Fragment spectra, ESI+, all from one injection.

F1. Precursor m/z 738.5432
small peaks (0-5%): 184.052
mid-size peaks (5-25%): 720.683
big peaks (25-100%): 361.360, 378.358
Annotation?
Composition C42H77NO7P+; not identified further. This scan alone may not settle the call. Much of the strong signal is not assigned to this ion. RT = 3467 s

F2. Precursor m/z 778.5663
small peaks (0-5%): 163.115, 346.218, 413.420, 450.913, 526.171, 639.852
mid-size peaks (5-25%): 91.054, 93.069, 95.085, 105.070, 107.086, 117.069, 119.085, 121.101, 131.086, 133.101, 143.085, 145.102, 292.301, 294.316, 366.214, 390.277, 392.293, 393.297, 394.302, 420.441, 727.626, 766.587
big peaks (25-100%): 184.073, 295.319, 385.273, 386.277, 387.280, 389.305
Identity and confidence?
Tentative composition C45H79NO7P+. The selected precursor is its M+2 isotope peak. Confidence 0.64. RT = 3512 s

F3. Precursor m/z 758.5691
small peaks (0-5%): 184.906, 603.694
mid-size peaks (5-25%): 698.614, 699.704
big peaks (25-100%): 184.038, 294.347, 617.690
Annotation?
Composition C42H81NO8P+; not identified further. This scan alone may not settle the call. Much of the strong signal is not assigned to this ion. RT = 3515 s

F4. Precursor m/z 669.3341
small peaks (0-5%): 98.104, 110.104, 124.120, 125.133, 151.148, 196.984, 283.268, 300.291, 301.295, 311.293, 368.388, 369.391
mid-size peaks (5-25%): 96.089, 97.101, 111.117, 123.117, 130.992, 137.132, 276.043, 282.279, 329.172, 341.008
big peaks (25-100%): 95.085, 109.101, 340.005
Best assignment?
By mass alone: 137.132 C10H17+, 123.117 C9H15+, 111.117 C8H15+, 109.101 C8H13+, 97.101 C7H13+, 95.085 C7H11+. RT = 3412 s

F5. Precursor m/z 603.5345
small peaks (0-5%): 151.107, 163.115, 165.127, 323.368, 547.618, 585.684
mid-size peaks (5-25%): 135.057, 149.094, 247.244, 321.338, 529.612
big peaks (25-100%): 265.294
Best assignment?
Tentative composition C39H71O4+. RT = 3444 s

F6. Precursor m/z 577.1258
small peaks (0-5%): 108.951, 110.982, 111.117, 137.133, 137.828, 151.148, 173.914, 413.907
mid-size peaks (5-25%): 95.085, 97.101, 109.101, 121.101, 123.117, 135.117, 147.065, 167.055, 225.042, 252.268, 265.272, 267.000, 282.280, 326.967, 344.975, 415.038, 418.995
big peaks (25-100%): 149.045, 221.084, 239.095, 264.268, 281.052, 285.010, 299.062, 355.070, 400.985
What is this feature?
By mass alone: 135.117 C10H15+, 123.117 C9H15+, 121.101 C9H13+, 109.101 C8H13+, 97.101 C7H13+, 95.085 C7H11+. RT = 3544 s

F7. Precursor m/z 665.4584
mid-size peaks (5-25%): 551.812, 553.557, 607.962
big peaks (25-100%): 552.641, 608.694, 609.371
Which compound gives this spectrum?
Tentative composition C42H64O4P+. The selected precursor is its M+2 isotope peak. RT = 3550 s

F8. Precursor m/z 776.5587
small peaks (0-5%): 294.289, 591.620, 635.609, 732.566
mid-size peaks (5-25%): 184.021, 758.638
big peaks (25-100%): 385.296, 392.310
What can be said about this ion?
Composition C45H79NO7P+; not identified further. This scan alone may not settle the call. RT = 3543 s

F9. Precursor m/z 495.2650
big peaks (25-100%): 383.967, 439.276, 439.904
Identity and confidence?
Composition C30H40O4P+; not identified further. This scan alone may not settle the call. Much of the strong signal is not assigned to this ion. RT = 3556 s

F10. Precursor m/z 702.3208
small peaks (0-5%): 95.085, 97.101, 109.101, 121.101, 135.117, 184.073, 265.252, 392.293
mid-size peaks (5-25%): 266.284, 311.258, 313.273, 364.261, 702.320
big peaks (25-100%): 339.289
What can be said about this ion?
Ranked ion formulas (unconfirmed): C47H44NO5+ (100% of fragment height); C31H54NNaO13P+ (100% of fragment height). RT = 3588 s

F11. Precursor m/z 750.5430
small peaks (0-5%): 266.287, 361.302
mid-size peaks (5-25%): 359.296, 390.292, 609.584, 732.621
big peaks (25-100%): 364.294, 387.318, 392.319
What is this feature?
Composition C43H77NO7P+; not identified further. This scan alone may not settle the call. RT = 3456 s

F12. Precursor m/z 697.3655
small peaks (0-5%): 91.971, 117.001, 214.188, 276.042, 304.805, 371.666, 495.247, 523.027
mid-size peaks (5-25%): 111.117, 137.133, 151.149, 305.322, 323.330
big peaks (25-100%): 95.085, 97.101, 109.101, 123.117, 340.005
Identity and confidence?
By mass alone: 137.133 C10H17+, 123.117 C9H15+, 111.117 C8H15+, 109.101 C8H13+, 97.101 C7H13+, 95.085 C7H11+. RT = 3587 s

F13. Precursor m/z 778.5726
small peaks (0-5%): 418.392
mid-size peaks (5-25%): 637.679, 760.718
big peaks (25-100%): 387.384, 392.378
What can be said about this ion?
Composition C45H81NO7P+; not identified further. This scan alone may not settle the call. Much of the strong signal is not assigned to this ion. RT = 3577 s

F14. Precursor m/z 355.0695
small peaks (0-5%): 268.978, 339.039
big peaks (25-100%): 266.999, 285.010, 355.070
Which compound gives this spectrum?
Likely siloxane background ion. Confidence 0.95. RT = 3545 s

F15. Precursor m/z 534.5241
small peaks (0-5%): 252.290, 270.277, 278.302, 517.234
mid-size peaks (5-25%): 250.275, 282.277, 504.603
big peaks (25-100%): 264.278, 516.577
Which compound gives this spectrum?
Tentative composition C35H68NO2+. Much of the strong signal is not assigned to this ion. RT = 3475 s

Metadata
Sample origin: Homo sapiens
Instrument: LTQ Orbitrap Velos
Study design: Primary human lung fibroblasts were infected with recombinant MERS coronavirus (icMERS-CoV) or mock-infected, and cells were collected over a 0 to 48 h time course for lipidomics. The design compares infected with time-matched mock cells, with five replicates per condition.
Sample: material: primary lung fibroblasts; time: 0 h; method: lipidomics LC-MS/MS, positive mode, HSS T3, LTQ Orbitrap Velos; treatment: icMERS-CoV infection
Study: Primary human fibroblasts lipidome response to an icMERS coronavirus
